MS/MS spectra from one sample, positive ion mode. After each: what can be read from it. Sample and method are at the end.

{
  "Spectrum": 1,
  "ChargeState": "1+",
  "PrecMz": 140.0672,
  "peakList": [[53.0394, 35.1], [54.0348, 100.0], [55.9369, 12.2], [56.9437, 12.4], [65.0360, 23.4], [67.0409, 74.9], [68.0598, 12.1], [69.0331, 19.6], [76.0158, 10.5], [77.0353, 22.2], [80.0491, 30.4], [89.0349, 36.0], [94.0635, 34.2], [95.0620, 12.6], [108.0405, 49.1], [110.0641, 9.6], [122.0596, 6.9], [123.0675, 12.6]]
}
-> Ion C5H11NNaO2+, likely [M+Na]+ of C5H11NO2; structure open. Another ion of the same compound would help confirm this. Confidence 0.84. RT = 0.4 min.
Annotated peaks: m/z 53.0394 C4H5+ (loss of CH6NNaO2) | m/z 54.0348 C3H4N+ (loss of C2H7NaO2) | m/z 69.0331 C4H5O+ (loss of CH6NNaO) | m/z 80.0491 C5H6N+ (loss of H5NaO2) | m/z 94.0635 C4H9NNa+ (loss of CH2O2) | m/z 108.0405 C4H7NNaO+ (loss of CH4O)

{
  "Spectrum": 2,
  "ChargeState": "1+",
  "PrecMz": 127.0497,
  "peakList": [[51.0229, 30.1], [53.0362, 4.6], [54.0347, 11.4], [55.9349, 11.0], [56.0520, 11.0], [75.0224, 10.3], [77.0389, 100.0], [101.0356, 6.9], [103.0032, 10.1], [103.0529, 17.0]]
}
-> Ion C5H7N2O2+, likely [M+H]+ of C5H6N2O2; structure open. Some main peaks are unassigned, so the spectrum may be mixed. RT = 0.5 min

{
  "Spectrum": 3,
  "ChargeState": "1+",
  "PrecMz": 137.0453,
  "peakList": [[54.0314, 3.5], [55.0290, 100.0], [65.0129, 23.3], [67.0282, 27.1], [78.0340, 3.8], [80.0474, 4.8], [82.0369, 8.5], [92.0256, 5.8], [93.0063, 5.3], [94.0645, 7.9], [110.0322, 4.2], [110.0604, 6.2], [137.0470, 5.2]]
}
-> [M+H]+ of C5H4N4O, probably Hypoxanthine, Oc1ncnc2nc[nH]c12. Class: Imidazopyrimidines. Confidence 0.72. RT = 0.4 min.
Candidates for C5H4N4O [M+H]+, with the chance of each: Hypoxanthine, Oc1ncnc2nc[nH]c12, p=0.72 | Allopurinol, Oc1ncnc2n[nH]cc12, p=0.07 | something else, p=0.21
Annotated peaks: m/z 55.0290 C2H3N2+ (loss of C3H2N2O) | m/z 65.0129 C3HN2+ (loss of C2H4N2O) | m/z 67.0282 C3H3N2+ (loss of C2H2N2O) | m/z 92.0256 C4H2N3+ (loss of CH3NO) | m/z 137.0470 precursor

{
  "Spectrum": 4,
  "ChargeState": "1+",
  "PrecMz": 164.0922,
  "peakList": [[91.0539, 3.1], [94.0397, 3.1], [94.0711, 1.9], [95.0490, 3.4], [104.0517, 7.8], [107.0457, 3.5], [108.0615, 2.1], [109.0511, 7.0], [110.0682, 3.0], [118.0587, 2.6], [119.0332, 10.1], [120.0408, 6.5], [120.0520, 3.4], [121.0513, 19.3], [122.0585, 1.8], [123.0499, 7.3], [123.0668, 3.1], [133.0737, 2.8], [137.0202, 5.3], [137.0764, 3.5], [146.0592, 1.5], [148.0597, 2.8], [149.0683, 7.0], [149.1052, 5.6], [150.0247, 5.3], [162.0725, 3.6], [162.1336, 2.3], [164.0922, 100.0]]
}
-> Tentatively 6-dimethylaminopurine, CN(C)c1ncnc2nc[nH]c12 (C7H9N5, [M+H]+). RT = 0.5 min

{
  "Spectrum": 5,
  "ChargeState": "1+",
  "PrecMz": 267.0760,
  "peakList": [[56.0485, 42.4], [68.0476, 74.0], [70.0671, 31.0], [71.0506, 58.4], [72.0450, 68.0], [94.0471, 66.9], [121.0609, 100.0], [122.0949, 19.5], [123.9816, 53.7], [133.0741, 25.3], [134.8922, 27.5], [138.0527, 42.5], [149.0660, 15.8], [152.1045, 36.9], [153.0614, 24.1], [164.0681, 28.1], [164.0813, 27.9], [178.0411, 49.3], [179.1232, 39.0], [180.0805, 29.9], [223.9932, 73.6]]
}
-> Best ion formula, uncertain: C10H16N2NaO3S+. A better scan would help confirm this. Confidence 0.69. RT = 0.5 min.
Candidates for C10H16N2O3S [M+Na]+, with the chance of each: Cyclo(L-Pro-OMet), C[S+]([O-])CCC1NC(=O)C2CCCN2C1=O, p=0.26 | something else, p=0.74
Annotated peaks: m/z 56.0485 C3H6N+ | m/z 72.0450 C3H6NO+ | m/z 123.9816 C3H3NNaOS+ | m/z 138.0527 C5H9NNaO2+ | m/z 152.1045 C7H15NNaO+ | m/z 153.0614 C5H10N2NaO2+ | m/z 164.0681 C7H11NNaO2+ | m/z 180.0805 C8H15NNaS+ (loss of C2HNO3)

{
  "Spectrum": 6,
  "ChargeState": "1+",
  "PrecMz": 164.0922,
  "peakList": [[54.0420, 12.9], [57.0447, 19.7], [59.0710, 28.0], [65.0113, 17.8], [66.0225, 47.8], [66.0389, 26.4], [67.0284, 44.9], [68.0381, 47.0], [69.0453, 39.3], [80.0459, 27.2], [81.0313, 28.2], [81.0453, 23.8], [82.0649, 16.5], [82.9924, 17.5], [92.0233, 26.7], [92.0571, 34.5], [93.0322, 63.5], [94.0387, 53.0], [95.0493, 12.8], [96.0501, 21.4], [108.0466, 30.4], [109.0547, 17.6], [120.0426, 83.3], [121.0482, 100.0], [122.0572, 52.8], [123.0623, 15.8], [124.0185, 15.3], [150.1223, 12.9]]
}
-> The ion is C7H10N5+. Class: Imidazopyrimidines. Confidence 0.99. RT = 0.5 min.
Annotated peaks: m/z 57.0447 C2H5N2+ | m/z 67.0284 C3H3N2+ (loss of C4H7N3) | m/z 69.0453 C3H5N2+ (loss of C4H5N3) | m/z 81.0453 C4H5N2+ (loss of C3H5N3) | m/z 82.0649 C5H8N+ (loss of C2H2N4) | m/z 92.0233 C4H2N3+ (loss of C3H8N2) | m/z 94.0387 C4H4N3+ (loss of C3H6N2)

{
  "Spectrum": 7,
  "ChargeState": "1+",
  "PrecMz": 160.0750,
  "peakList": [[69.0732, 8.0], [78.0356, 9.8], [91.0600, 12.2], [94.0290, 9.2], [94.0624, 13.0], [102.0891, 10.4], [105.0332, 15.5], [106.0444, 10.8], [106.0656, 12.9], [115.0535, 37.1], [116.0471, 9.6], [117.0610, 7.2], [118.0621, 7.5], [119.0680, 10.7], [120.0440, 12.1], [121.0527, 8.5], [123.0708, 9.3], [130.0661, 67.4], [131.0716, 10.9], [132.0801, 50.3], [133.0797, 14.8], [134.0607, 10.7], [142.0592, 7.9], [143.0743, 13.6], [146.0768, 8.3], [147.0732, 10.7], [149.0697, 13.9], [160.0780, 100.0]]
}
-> Neutral losses: CO to 132.0801, CH3NO to 115.0535. Formula candidates: C10H10NO+, score 0.92. Assuming C10H10NO+: fragments: 134.0607 C8H8NO+, 132.0801 C9H10N+, 130.0661 C9H8N+, 120.0440 C7H6NO+, 115.0535 C9H7+, 106.0656 C7H8N+, 105.0332 C7H5O+, 94.0290 C5H4NO+. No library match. RT = 0.5 min

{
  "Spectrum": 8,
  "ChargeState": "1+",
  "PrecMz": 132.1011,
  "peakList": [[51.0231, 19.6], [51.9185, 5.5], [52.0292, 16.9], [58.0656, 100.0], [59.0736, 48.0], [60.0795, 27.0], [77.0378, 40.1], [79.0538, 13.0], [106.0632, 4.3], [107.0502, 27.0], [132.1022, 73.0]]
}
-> Ion C6H14NO2+, likely [M+H]+ of C6H13NO2; structure open. Confidence 0.88. RT = 0.3 min.
Candidates for C6H13NO2 [M+H]+, with the chance of each: Beta-alanine betaine, C[N+](C)(C)CCC(=O)[O-], p=0.54 | something else, p=0.46
Annotated peaks: m/z 51.0231 C4H3+ (loss of C2H11NO2) | m/z 58.0656 C3H8N+ (loss of C3H6O2) | m/z 60.0795 C3H10N+ (loss of C3H4O2) | m/z 79.0538 C6H7+ (loss of 2 H2O + NH3) | m/z 132.1022 precursor

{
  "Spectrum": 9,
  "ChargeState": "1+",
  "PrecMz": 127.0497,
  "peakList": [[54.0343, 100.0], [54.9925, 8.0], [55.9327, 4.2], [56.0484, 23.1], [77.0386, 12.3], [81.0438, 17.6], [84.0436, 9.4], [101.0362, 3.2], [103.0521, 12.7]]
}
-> Tentatively Thymine, Cc1cnc(O)nc1O (C5H6N2O2, [M+H]+). Confidence 0.50. RT = 0.5 min.
Candidates for C5H6N2O2 [M+H]+, with the chance of each: Thymine, Cc1cnc(O)nc1O, p=0.50 | 2,5-dihydropyrimidine-4-carboxylic acid, O=C(O)C1=NCN=CC1, p=0.04 | something else, p=0.46
Annotated peaks: m/z 54.0343 C3H4N+ (loss of C2H3NO2) | m/z 56.0484 C3H6N+ (loss of C2HNO2) | m/z 81.0438 C4H5N2+ (loss of CH2O2) | m/z 84.0436 C4H6NO+ (loss of HNCO)

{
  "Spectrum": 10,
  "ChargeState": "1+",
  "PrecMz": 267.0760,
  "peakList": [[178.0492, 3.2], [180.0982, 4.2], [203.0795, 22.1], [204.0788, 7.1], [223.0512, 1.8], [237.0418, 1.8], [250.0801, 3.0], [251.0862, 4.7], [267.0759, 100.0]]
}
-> Best ion formula, uncertain: C10H16N2NaO3S+. A better scan would help confirm this. Confidence 0.69. RT = 0.4 min.
Candidates for C10H16N2O3S [M+Na]+, with the chance of each: Cyclo(L-Pro-OMet), C[S+]([O-])CCC1NC(=O)C2CCCN2C1=O, p=0.26 | something else, p=0.74
Annotated peaks: m/z 180.0982 C8H15NNaO2+ (loss of C2HNOS) | m/z 203.0795 C9H12N2NaO2+ (loss of CH4OS) | m/z 267.0759 precursor

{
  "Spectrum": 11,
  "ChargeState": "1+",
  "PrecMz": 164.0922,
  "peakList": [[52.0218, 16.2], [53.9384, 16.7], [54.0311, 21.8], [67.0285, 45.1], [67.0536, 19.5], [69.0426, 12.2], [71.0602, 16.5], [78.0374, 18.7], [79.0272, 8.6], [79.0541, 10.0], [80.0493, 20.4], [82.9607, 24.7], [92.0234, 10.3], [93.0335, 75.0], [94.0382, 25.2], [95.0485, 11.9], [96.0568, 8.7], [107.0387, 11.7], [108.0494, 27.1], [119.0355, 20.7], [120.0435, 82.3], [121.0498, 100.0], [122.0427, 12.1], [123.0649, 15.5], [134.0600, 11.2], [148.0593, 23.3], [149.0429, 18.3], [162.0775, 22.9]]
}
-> Tentatively 6-dimethylaminopurine, CN(C)c1ncnc2nc[nH]c12 (C7H9N5, [M+H]+). Class: Imidazopyrimidines. Confidence 0.58. RT = 0.4 min.
Candidates for C7H9N5 [M+H]+, with the chance of each: 6-dimethylaminopurine, CN(C)c1ncnc2nc[nH]c12, p=0.58 | N,N-dimethyl-1H-imidazo[4,5-d]pyridazin-4-amine, CN(C)c1nncc2[nH]cnc12, p=0.04 | something else, p=0.38
Annotated peaks: m/z 67.0285 C3H3N2+ (loss of C4H7N3) | m/z 71.0602 C3H7N2+ (loss of C4H3N3) | m/z 79.0272 C4H3N2+ (loss of C3H7N3) | m/z 80.0493 C5H6N+ (loss of C2H4N4) | m/z 92.0234 C4H2N3+ (loss of C3H8N2) | m/z 96.0568 C4H6N3+ (loss of C3H4N2) | m/z 119.0355 C5H3N4+ (loss of C2H7N) | m/z 121.0498 C5H5N4+ (loss of C2H5N) | m/z 123.0649 C5H7N4+ (loss of C2H3N)

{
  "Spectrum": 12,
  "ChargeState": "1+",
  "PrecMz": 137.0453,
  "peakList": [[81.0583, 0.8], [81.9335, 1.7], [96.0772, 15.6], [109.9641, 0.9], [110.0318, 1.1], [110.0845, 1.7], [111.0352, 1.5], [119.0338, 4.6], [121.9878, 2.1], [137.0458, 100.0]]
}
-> Best ion formula, uncertain: C5H5N4O+. RT = 0.4 min

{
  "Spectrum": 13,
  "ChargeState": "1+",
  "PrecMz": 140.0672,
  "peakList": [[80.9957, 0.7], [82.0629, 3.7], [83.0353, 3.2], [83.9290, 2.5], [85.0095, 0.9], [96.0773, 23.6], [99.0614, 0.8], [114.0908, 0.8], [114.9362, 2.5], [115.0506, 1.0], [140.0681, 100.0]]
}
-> Best ion formula, uncertain: C5H11NNaO2+. Confidence 0.73. RT = 0.5 min.
Annotated peaks: m/z 82.0629 C3H9NNa+ (loss of C2H2O2) | m/z 96.0773 C4H11NNa+ (loss of CO2) | m/z 140.0681 precursor

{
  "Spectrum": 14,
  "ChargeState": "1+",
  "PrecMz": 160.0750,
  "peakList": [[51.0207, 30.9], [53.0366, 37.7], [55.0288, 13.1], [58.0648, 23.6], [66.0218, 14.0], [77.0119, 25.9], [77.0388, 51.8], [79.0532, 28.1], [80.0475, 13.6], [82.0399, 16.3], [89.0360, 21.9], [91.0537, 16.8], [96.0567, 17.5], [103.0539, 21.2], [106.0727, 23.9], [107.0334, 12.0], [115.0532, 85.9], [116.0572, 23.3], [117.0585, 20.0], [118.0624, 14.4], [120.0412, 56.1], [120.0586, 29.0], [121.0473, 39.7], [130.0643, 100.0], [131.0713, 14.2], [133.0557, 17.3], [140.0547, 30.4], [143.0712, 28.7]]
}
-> Ion C10H10NO+, likely [M+H]+ of C10H9NO; structure open. Some main peaks are unassigned, so the spectrum may be mixed. RT = 0.5 min

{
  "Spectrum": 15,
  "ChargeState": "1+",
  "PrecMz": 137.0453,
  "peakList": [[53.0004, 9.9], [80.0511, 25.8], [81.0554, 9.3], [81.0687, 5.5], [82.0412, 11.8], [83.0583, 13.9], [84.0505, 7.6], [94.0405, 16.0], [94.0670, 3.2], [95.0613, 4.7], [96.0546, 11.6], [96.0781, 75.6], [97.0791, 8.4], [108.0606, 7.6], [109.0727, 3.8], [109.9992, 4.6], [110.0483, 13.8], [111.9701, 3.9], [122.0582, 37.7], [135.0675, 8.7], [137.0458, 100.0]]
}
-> The ion is C5H5N4O+. A better scan would help confirm this. RT = 0.5 min

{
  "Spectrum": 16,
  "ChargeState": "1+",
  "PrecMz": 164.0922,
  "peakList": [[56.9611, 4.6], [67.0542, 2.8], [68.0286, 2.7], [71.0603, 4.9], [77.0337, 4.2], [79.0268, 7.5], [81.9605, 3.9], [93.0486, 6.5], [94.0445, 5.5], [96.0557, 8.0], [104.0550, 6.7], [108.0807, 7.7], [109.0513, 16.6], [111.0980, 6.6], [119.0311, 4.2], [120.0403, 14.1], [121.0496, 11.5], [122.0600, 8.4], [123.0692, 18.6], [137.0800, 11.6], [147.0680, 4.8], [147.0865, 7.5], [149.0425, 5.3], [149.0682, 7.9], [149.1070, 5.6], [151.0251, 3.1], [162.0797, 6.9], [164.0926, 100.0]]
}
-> The ion is C7H10N5+. RT = 0.4 min

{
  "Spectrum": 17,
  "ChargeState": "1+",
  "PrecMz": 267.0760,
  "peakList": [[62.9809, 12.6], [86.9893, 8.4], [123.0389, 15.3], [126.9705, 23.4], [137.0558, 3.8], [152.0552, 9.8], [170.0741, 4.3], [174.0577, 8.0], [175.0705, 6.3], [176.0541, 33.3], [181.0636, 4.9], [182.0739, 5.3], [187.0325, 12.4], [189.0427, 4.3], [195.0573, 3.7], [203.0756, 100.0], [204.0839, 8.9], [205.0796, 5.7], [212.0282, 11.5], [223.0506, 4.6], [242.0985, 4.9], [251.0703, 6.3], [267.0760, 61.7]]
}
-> Best ion formula, uncertain: C10H16N2NaO3S+. A better scan would help confirm this. RT = 0.4 min

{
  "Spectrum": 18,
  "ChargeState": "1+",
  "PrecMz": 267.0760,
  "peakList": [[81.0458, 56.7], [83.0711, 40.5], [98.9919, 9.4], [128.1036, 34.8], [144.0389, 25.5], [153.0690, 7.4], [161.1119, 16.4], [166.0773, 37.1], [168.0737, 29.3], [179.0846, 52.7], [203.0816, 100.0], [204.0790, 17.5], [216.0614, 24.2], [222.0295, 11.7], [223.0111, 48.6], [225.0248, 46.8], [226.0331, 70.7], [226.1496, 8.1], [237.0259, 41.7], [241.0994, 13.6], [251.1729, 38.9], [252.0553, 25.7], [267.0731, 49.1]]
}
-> Best ion formula, uncertain: C10H16N2NaO3S+. A better scan would help confirm this. RT = 0.5 min

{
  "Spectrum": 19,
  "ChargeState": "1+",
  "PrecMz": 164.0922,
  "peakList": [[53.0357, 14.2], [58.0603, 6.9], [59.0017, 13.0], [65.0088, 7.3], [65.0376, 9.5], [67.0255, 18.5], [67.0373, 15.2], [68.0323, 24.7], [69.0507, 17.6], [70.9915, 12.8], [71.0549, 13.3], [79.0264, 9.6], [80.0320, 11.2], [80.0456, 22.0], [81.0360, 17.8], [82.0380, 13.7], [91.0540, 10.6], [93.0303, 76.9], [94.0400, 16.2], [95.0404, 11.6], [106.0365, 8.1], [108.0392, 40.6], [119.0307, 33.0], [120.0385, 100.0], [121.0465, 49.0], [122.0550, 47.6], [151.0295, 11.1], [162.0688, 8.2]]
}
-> The ion is C7H10N5+. Some main peaks are unassigned, so the spectrum may be mixed. RT = 0.6 min

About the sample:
Species: Antarctic bacteria
Instrument: Agilent QTOF
Medium: R2YE
Treatment: untreated control
Project: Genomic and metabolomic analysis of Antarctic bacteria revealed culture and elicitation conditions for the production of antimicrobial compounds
